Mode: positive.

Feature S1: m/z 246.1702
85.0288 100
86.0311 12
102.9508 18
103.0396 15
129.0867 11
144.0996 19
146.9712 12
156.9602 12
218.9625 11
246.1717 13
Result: Tentative composition C12H24NO4+. Much of the strong signal is not assigned to this ion. RT = 1.9 min

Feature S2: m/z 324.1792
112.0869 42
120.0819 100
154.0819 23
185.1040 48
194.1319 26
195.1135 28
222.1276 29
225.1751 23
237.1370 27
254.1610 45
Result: Small ions: 120.0819 C8H10N+. Often a marker: 120.0819 (phenylalanine immonium); isomers are possible. RT = 3.3 min

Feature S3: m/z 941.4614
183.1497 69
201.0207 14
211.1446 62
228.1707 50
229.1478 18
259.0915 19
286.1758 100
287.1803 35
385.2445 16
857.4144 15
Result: Unassigned. RT = 3.7 min

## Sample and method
Organism: Homo sapiens
MS platform: maXis
Study design: Untargeted LC-MS metabolomics of human breast milk samples to detect maternal drugs and dietary compounds in milk. The runs are milk samples from mothers plus blanks; there is no experimental group design.
Sample: material: breast milk; method: RPLC positive mode, maXis impact HD
Data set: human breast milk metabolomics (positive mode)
